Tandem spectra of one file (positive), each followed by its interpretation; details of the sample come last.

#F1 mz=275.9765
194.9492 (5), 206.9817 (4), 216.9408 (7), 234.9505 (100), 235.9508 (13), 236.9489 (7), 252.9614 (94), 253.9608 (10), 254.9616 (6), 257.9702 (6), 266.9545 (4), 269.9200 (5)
Reads as inorganic or metal-containing ion. Estimated probability 0.80. Elutes at 5.4 min.

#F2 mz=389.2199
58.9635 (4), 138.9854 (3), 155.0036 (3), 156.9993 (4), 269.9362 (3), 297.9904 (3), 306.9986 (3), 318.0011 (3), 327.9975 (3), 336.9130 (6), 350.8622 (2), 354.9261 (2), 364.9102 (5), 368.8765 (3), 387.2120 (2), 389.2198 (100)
Best ion formula, uncertain: C23H30N2NaO2+. A better scan would help confirm this. Elutes at 5.4 min.

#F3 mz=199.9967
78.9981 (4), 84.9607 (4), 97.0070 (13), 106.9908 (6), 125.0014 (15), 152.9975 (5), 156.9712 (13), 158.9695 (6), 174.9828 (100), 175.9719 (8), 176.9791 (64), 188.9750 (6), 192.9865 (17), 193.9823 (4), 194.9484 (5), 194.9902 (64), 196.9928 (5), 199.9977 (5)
Reads as inorganic or metal-containing ion. Estimated probability 0.80. Elutes at 5.5 min.

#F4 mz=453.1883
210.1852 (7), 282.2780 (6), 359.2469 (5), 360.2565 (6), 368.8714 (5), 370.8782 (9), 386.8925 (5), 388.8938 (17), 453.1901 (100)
Best ion formula, uncertain: C24H30NaO7+. A better scan would help confirm this. Elutes at 5.6 min.

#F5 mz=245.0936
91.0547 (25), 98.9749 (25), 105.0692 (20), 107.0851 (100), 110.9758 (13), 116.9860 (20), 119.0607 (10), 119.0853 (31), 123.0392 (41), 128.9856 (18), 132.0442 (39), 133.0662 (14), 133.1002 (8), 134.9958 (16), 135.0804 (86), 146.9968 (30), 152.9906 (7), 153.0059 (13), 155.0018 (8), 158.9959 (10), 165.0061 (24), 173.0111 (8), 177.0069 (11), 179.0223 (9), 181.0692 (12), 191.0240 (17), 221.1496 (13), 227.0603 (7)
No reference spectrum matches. No formula scored well. Elutes at 5.7 min.

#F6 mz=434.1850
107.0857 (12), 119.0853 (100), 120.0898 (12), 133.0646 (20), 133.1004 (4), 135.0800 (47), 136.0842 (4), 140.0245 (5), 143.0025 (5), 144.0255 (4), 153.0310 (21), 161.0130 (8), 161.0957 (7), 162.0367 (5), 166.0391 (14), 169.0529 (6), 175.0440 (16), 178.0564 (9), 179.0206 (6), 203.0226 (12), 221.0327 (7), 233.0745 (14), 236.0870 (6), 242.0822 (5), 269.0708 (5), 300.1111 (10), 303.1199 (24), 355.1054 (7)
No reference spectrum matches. No formula scored well. Elutes at 5.8 min.

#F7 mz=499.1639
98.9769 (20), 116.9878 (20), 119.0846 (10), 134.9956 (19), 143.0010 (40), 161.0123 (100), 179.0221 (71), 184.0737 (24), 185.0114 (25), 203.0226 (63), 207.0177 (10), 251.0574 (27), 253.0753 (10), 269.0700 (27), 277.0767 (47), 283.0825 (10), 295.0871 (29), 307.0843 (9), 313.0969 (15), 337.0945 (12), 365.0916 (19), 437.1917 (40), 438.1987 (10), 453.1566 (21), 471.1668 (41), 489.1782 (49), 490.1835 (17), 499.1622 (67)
Reads as metal adduct ion. Estimated probability 0.78. Elutes at 5.8 min.

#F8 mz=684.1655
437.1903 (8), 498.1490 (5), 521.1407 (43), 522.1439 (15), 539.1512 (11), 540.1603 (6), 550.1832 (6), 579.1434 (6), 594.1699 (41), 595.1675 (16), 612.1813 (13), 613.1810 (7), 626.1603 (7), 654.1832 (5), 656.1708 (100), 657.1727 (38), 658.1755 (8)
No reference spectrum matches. Tentative formulas, best first: C22H38NO21S+ (84% of fragment height). Neutral losses: CO to 656.1708. Elutes at 5.8 min.

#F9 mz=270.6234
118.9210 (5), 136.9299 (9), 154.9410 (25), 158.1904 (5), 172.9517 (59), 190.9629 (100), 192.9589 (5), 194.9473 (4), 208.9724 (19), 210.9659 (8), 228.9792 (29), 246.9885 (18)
Reads as inorganic or metal-containing ion. Estimated probability 0.80. Elutes at 6.1 min.

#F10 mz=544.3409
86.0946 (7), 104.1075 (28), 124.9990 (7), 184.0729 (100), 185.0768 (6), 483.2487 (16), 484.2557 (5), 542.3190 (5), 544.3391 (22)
Probably LPC 20:4, C28H50NO7P, as [M+H]+. Estimated probability 0.73. Elutes at 6.3 min.
Peaks: 544.3391 C28H51NO7P+ (precursor); 184.0729 C5H15NO4P+; 124.9990 C2H6O4P+; 104.1075 C5H14NO+

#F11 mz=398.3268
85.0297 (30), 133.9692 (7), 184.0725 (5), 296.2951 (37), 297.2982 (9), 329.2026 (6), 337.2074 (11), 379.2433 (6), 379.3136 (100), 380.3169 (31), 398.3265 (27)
Best ion formula, uncertain: C23H44NO4+. Elutes at 6.4 min.

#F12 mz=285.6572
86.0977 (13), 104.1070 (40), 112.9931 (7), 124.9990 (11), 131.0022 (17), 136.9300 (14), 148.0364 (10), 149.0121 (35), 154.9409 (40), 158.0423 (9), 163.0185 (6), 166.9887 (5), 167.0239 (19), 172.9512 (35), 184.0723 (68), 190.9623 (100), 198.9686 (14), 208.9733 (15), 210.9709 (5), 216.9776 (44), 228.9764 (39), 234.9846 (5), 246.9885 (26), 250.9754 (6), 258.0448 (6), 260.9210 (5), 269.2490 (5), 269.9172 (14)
Reads as inorganic or metal-containing ion. A better scan would help confirm this. Estimated probability 0.71. Elutes at 6.4 min.

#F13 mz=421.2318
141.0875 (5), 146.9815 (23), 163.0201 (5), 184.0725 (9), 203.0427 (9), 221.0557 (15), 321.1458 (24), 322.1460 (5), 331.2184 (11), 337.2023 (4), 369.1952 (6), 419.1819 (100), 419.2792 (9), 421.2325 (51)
The ion is C18H39NaO7P+. Elutes at 6.7 min.

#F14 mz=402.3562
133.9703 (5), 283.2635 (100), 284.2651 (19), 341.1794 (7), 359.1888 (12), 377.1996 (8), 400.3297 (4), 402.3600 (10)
Tentatively 2-hexadecanoyloxyethyl-bis(2-hydroxyethyl)-methylazanium, CCCCCCCCCCCCCCCC(=O)OCC[N+](C)(CCO)CCO or a related isomer (C23H48NO4, [M]+). A better scan would help confirm this. Estimated probability 0.61. Elutes at 6.8 min.
Peaks: 402.3600 C23H48NO4+ (precursor); 283.2635 C18H35O2+
Possible structures (probability): 0.61 2-hexadecanoyloxyethyl-bis(2-hydroxyethyl)-methylazanium, CCCCCCCCCCCCCCCC(=O)OCC[N+](C)(CCO)CCO as [M]+; 0.04 2-[2-[2-(methylamino)ethoxy]ethoxy]ethyl hexadecanoate, CCCCCCCCCCCCCCCC(=O)OCCOCCOCCNC as [M+H]+; 0.35 none of these

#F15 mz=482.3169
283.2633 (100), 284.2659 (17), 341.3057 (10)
Best ion formula, uncertain: C23H47NO7P+. The selected precursor is its M+2 isotope peak. Estimated probability 0.55. Elutes at 6.9 min.

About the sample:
Source: Mus musculus
Acquired on: impact
Preparation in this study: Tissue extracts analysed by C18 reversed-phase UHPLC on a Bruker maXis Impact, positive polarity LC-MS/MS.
Run details: material: vagina; method: C18 RP-UHPLC positive maXis Impact; treatment: GBS colonization
